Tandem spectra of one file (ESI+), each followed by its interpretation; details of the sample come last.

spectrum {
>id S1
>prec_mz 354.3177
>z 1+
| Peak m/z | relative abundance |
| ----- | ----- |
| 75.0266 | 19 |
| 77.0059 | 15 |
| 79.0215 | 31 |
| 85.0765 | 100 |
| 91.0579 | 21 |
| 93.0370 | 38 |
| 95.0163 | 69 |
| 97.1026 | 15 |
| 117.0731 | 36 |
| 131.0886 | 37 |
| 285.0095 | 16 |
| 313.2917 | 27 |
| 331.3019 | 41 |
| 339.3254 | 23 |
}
Low-mass fragments fit 85.0765 C4H9N2+. No confident formula. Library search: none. Retention 5.9 min.

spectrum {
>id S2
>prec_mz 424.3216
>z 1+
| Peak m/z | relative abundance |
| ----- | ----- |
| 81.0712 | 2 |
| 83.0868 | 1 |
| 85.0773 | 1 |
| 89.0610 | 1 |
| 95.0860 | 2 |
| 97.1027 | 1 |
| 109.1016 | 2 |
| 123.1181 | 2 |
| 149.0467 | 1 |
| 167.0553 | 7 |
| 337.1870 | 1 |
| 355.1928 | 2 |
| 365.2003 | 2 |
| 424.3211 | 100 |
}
Low-mass fragments fit 109.1016 C8H13+, 95.0860 C7H11+. No confident formula. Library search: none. Retention 6.0 min.

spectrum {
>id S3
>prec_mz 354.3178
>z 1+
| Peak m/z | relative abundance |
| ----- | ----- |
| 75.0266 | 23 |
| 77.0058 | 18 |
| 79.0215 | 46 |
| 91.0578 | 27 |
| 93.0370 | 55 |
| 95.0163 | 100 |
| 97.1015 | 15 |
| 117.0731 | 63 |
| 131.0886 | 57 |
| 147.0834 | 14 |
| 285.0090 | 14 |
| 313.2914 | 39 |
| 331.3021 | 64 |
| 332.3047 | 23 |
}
Low-mass fragments fit 97.1015 C7H13+. No confident formula. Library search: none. Retention 6.1 min.

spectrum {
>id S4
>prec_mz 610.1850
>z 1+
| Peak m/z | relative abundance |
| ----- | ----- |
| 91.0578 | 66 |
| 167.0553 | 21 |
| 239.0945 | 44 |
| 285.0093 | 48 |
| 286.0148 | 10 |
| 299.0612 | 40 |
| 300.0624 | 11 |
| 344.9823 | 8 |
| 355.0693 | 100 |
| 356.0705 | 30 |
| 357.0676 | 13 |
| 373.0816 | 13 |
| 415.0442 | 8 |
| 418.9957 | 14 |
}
Likely siloxane background ion. Retention 6.0 min.

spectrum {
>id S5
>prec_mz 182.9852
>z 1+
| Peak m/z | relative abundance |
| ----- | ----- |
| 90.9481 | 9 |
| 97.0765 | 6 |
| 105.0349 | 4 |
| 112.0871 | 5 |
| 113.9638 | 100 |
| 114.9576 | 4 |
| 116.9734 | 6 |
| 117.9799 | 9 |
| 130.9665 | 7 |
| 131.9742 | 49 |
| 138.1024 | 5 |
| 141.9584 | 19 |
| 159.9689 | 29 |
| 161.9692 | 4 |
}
Likely inorganic or metal-containing ion. Retention 6.2 min.

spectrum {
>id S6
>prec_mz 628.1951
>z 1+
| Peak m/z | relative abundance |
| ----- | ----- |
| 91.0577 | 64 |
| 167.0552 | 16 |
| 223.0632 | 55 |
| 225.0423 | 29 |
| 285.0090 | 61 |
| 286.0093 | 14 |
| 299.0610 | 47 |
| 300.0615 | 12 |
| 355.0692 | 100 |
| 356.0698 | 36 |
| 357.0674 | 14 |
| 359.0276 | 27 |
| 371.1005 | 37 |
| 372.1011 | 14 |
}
Likely siloxane background ion. Retention 5.9 min.

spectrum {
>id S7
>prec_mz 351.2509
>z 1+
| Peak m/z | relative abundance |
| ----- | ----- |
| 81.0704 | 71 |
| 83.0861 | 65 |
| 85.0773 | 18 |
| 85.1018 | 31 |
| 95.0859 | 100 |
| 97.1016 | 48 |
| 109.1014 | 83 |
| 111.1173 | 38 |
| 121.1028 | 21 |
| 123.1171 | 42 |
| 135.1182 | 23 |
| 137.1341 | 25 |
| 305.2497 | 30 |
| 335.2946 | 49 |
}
Low-mass fragments fit 123.1171 C9H15+, 111.1173 C8H15+, 109.1014 C8H13+, 97.1016 C7H13+, 95.0859 C7H11+, 85.1018 C6H13+, 83.0861 C6H11+, 81.0704 C6H9+. Ranked ion formulas (unconfirmed): C21H35O4+ (score 0.27, explains 62%). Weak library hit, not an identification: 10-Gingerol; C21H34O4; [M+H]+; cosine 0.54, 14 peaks. Retention 6.0 min.

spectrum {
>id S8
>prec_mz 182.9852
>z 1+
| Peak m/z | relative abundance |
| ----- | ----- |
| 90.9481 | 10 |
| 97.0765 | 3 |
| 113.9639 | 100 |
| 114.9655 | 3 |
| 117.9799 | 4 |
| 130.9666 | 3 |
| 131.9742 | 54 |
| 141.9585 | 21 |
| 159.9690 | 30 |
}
Likely inorganic or metal-containing ion. Retention 6.1 min.

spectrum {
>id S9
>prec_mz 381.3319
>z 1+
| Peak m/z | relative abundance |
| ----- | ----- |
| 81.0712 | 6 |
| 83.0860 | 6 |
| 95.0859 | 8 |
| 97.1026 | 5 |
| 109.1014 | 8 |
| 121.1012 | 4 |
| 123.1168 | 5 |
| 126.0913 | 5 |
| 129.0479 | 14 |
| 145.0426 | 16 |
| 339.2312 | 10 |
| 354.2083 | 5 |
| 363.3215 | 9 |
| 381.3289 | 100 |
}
Mass differences fit H2O to 363.3215. Low-mass fragments fit 123.1168 C9H15+, 121.1012 C9H13+, 109.1014 C8H13+, 95.0859 C7H11+, 83.0860 C6H11+. No confident formula. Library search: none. Retention 5.7 min.

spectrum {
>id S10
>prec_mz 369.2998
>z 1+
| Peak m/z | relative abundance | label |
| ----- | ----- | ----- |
| 81.0704 | 22 | C6H9+ |
| 83.0860 | 24 | C6H11+ |
| 91.0579 | 45 |  |
| 95.0859 | 27 | C7H11+ |
| 97.1015 | 22 | C7H13+ |
| 285.0092 | 50 |  |
| 287.2728 | 29 | C21H35+ (CH6O4 lost) |
| 305.2833 | 41 | C21H37O+ (CH2O2 + H2O lost) |
| 333.2782 | 100 | C22H37O2+ (2 H2O lost) |
| 334.2816 | 31 |  |
| 351.2888 | 93 | C22H39O3+ (H2O lost) |
| 352.2922 | 30 |  |
| 355.0691 | 37 |  |
| 369.2977 | 44 | C22H41O4+ precursor |
}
C22H41O4+; most likely C22H40O4 as [M+H]+. No structure assigned. Likely class: Fatty Acyls. Retention 5.8 min.

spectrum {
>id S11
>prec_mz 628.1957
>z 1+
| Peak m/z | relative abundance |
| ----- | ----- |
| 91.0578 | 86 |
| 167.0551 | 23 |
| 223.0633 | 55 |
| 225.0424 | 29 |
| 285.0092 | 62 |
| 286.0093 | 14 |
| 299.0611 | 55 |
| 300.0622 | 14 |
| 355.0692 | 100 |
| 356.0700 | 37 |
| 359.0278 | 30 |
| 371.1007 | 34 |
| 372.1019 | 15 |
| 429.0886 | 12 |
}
Likely siloxane background ion. Retention 6.2 min.

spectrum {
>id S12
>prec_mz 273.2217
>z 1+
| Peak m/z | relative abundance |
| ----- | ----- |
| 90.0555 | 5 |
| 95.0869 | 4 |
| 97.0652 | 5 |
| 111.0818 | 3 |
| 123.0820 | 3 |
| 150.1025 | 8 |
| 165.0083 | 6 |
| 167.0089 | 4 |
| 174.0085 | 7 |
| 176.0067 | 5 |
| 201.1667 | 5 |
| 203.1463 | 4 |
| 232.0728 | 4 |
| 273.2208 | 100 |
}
Composition C19H29O+; not identified further. A better scan would help confirm this. Retention 6.0 min.

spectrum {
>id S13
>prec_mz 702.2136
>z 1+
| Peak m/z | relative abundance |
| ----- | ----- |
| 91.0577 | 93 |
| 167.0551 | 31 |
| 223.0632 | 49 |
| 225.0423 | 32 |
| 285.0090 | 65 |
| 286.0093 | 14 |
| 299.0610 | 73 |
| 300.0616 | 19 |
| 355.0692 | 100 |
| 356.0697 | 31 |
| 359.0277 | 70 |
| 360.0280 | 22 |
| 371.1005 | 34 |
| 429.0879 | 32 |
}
Likely siloxane background ion. Retention 6.1 min.

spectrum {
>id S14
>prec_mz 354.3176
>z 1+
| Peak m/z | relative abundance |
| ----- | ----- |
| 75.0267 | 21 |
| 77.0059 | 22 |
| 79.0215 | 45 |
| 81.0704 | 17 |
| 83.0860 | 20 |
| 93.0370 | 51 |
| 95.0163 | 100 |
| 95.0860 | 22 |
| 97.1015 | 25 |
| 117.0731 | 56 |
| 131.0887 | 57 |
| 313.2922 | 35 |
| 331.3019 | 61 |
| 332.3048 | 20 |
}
Low-mass fragments fit 97.1015 C7H13+, 95.0860 C7H11+, 83.0860 C6H11+, 81.0704 C6H9+. No confident formula. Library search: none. Retention 6.0 min.

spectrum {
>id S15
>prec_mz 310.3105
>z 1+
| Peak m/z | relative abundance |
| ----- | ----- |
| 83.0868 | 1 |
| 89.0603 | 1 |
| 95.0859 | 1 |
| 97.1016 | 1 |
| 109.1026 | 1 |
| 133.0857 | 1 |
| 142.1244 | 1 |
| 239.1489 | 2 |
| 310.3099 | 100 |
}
Best ion formula, uncertain: C20H40NO+. Retention 6.1 min.

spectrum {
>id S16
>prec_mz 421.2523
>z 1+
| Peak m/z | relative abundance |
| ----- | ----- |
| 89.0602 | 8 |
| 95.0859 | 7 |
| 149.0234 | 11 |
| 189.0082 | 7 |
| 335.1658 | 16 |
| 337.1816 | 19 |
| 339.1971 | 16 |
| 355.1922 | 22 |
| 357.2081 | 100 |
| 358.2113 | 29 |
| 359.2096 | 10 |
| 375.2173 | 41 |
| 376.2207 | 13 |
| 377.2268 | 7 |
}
Low-mass fragments fit 95.0859 C7H11+, 89.0602 C4H9O2+. No confident formula. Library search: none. Retention 6.0 min.

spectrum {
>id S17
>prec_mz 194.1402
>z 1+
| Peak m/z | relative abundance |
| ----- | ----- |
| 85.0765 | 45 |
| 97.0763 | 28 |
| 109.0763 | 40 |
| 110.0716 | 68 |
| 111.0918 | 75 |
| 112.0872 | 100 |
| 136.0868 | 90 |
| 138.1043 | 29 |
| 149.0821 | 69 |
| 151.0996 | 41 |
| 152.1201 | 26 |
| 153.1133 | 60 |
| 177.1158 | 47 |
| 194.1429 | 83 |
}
Mass differences fit C2H7N to 149.0821. Ranked ion formulas (unconfirmed): C9H16N5+ (score 0.86, explains 70%). If right, neutral C9H15N5, [M+H]+. If C9H16N5+: main product ions: 153.1133 C7H13N4+, 149.0821 C7H9N4+, 136.0868 C7H10N3+, 112.0872 C5H10N3+, 111.0918 C6H11N2+, 110.0716 C5H8N3+, 109.0763 C6H9N2+, 97.0763 C5H9N2+, 85.0765 C4H9N2+. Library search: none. Retention 6.0 min.

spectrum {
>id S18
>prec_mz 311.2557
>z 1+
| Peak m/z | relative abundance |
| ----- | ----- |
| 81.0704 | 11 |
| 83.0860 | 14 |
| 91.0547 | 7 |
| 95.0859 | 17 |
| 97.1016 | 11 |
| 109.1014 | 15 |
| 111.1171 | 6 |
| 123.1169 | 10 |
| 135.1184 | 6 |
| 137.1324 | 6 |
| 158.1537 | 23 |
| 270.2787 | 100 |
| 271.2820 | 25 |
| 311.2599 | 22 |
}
Best ion formula, uncertain: C19H35O3+. Some main peaks are unassigned, so the spectrum may be mixed. Retention 5.7 min.

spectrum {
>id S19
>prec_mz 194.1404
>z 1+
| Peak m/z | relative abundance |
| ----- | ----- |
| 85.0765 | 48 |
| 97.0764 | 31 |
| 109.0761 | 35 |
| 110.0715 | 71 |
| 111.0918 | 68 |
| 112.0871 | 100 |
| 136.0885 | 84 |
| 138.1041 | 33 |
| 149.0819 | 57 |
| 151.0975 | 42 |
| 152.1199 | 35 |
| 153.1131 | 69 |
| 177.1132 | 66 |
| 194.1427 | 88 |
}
Mass differences fit NH3 to 177.1132, C2H7N to 149.0819. Low-mass fragments fit 153.1131 C7H13N4+, 112.0871 C5H10N3+, 111.0918 C6H11N2+, 110.0715 C5H8N3+, 109.0761 C6H9N2+, 97.0764 C5H9N2+, 85.0765 C4H9N2+. No confident formula. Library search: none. Retention 6.2 min.

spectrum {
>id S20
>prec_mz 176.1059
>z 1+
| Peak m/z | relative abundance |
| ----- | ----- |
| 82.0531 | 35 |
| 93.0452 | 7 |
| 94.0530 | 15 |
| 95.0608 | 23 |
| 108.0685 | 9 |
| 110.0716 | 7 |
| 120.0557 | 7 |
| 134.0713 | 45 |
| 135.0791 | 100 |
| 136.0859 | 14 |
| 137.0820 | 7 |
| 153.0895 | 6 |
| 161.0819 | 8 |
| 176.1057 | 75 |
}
Low-mass fragments fit 134.0713 C7H8N3+, 120.0557 C6H6N3+. No confident formula. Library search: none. Retention 6.0 min.

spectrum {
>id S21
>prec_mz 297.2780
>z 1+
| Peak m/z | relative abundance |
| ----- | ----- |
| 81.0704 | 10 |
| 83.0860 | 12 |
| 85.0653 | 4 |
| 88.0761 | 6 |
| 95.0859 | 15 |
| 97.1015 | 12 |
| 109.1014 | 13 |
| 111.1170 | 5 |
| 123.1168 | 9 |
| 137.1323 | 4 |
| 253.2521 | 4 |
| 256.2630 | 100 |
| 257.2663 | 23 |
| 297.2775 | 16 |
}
C19H37O2+; most likely C19H36O2 as [M+H]+. No structure assigned. Some main peaks are unassigned, so the spectrum may be mixed. Retention 5.7 min.

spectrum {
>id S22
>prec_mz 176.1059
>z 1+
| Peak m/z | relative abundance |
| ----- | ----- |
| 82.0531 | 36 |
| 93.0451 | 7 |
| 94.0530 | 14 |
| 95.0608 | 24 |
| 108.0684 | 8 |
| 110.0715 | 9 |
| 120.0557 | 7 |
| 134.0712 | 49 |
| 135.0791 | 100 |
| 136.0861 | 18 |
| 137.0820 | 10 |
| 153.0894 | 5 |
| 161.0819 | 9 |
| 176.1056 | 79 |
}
Low-mass fragments fit 134.0712 C7H8N3+, 120.0557 C6H6N3+, 110.0715 C5H8N3+. No confident formula. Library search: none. Retention 6.1 min.

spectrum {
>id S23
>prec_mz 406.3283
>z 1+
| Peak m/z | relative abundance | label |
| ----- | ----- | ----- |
| 81.0712 | 7 |  |
| 83.0868 | 7 |  |
| 85.1017 | 8 | C6H13+ |
| 89.0602 | 22 |  |
| 95.0871 | 7 |  |
| 97.1026 | 6 |  |
| 109.1028 | 6 |  |
| 151.0965 | 18 |  |
| 179.0525 | 15 |  |
| 253.1250 | 39 |  |
| 343.1918 | 10 |  |
| 360.3232 | 53 | C22H43NNaO+ (CH2O2 lost) |
| 361.3312 | 18 |  |
| 406.3311 | 100 | C23H45NNaO3+ precursor |
}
Best ion formula, uncertain: C23H45NNaO3+. This ion alone may not settle the call. Retention 6.0 min.

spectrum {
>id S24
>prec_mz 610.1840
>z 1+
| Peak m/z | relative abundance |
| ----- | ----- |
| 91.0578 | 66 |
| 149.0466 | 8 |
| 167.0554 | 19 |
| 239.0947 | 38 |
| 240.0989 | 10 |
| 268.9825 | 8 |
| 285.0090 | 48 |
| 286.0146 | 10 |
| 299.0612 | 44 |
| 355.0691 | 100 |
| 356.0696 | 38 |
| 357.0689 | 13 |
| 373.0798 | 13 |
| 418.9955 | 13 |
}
Likely siloxane background ion. Retention 6.2 min.

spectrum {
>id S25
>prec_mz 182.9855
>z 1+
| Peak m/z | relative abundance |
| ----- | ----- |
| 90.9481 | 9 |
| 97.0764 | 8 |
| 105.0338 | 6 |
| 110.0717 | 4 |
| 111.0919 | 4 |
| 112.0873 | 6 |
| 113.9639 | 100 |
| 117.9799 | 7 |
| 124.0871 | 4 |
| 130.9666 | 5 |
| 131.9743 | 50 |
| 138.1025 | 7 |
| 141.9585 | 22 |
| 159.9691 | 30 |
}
Likely inorganic or metal-containing ion. Retention 6.0 min.

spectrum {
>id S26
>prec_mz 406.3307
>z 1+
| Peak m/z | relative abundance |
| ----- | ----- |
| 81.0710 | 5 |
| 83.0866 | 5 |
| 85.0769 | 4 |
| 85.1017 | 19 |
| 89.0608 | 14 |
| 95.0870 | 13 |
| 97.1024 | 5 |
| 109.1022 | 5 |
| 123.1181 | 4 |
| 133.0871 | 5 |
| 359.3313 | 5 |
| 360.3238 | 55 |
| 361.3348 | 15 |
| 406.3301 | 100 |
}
Best ion formula, uncertain: C25H44NO3+. Retention 6.2 min.

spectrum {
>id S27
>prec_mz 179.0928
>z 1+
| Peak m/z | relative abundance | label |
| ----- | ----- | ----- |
| 95.0608 | 19 | C5H7N2+ (C3H4N2O lost) |
| 96.0559 | 7 | C4H6N3+ (C4H5NO lost) |
| 97.0764 | 7 | C5H9N2+ (C3H2N2O lost) |
| 110.0715 | 14 | C5H8N3+ (C3H3NO lost) |
| 111.9685 | 11 |  |
| 112.0872 | 11 | C5H10N3+ (C3HNO lost) |
| 122.0714 | 6 | C6H8N3+ (C2H3NO lost) |
| 136.0868 | 13 | C7H10N3+ (HNCO lost) |
| 137.0821 | 100 | C6H9N4+ (C2H2O lost) |
| 138.0856 | 8 |  |
| 138.1024 | 13 |  |
| 139.0613 | 9 | C5H7N4O+ (C3H4 lost) |
| 139.0974 | 9 |  |
| 179.0926 | 22 | C8H11N4O+ precursor |
}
C8H11N4O+; most likely C8H10N4O as [M+H]+. No structure assigned. Retention 6.1 min.

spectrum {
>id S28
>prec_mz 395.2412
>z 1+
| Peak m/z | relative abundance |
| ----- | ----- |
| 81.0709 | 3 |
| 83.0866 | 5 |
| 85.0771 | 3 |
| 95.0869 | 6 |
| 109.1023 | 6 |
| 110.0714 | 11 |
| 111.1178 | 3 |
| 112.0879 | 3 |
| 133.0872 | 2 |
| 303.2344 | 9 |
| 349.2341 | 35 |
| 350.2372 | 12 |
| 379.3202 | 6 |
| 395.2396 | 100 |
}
Low-mass fragments fit 111.1178 C8H15+, 110.0714 C5H8N3+, 81.0709 C6H9+. No confident formula. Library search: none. Retention 6.2 min.

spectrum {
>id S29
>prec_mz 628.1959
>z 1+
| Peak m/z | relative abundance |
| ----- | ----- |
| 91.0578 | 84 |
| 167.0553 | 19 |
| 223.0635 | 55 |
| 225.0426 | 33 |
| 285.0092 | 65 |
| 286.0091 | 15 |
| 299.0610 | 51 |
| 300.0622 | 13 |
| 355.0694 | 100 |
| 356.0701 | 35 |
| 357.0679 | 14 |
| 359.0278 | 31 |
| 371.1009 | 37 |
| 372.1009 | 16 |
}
Likely siloxane background ion. Retention 6.0 min.

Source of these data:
Acquired on: Q Exactive
Run type: blank
Data set: MS Human Habitat Group 4
